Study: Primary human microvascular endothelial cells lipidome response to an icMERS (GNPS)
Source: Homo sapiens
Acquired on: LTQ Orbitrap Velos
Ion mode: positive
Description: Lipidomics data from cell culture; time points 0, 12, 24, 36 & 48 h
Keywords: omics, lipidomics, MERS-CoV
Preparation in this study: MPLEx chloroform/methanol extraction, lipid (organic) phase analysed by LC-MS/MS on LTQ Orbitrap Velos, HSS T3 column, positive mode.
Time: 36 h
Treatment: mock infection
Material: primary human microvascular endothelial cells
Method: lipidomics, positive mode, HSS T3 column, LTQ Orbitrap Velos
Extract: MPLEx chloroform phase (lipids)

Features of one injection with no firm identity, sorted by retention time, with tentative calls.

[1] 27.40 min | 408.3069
big peaks: 95.0848 [C7H11+],97.1005 [C7H13+],109.1006 [C8H13+],111.1162 [C8H15+],121.1004 [C9H13+],123.1163 [C9H15+],124.1201,135.1154 [C10H15+],136.0416,137.1319 [C10H17+],149.1317 [C11H17+],151.1482 [C11H19+],250.1760 [C13H25NNaO2+ (loss of C9H18O2)],390.3344
mid-size peaks: 91.0136,110.1039,153.1922,163.1480 [C12H19+],199.9949,208.8737,244.0046,390.3748
Assignment: Ion formula probably C22H43NNaO4+. This ion alone may not settle the call.

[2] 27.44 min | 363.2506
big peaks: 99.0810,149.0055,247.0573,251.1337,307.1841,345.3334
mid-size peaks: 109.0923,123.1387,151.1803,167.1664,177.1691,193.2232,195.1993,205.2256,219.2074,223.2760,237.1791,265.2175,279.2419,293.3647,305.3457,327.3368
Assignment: Ion formula probably C20H36NaO4+. A better scan would help confirm this.

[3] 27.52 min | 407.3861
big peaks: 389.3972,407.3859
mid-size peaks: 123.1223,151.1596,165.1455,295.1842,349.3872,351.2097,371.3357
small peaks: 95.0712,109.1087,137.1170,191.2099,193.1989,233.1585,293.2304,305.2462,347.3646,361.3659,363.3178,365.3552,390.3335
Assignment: Ion formula probably C27H51O2+. A better scan would help confirm this. Some main peaks are unassigned, so the spectrum may be mixed.

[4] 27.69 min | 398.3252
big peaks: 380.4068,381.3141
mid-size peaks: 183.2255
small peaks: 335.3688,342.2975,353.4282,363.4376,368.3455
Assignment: Ion formula probably C23H44NO4+. A better scan would help confirm this. Some main peaks are unassigned, so the spectrum may be mixed.

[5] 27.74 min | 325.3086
big peaks: 289.3052,307.2986 [C21H39O+ (loss of H2O)]
mid-size peaks: 95.1216,109.1167,111.1291,123.1162 [C9H15+],137.1347,151.1656,163.1222,181.1446,191.2189,193.2221,227.2378,269.2477 [C17H33O2+ (loss of C4H8)],279.3361,283.2531
small peaks: 167.1939,179.1645,241.2654,251.2706,255.2629,280.2036
Assignment: Ion formula probably C21H41O2+.

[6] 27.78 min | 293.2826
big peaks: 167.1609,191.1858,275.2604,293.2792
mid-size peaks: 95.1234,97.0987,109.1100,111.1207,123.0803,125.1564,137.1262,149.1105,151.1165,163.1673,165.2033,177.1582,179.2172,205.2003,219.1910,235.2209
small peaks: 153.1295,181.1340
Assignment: The ion is C20H37O+. A better scan would help confirm this. Some main peaks are unassigned, so the spectrum may be mixed.

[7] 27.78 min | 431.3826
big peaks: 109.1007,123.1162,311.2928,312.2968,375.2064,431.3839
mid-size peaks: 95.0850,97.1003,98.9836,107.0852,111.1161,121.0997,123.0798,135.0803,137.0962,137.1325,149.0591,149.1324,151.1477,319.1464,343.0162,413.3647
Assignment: Fragments with one fitting formula: 151.1477 C11H19+, 149.1324 C11H17+, 137.1325 C10H17+, 137.0962 C9H13O+, 135.0803 C9H11O+, 123.1162 C9H15+, 111.1161 C8H15+, 109.1007 C8H13+, 107.0852 C8H11+, 97.1003 C7H13+, 95.0850 C7H11+.

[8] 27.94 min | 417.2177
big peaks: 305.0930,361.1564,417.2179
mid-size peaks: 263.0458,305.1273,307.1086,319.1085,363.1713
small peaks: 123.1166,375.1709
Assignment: Ranked ion formulas (unconfirmed): C24H34O4P+, score 0.76. If right, neutral C24H33O4P, [M+H]+. Under C24H34O4P+: peaks explained: 375.1709 C21H28O4P+, 363.1713 C20H28O4P+, 361.1564 C20H26O4P+, 319.1085 C17H20O4P+, 307.1086 C16H20O4P+, 305.0930 C16H18O4P+, 263.0458 C13H12O4P+. Losses from the precursor: C4H8 to 361.1564.
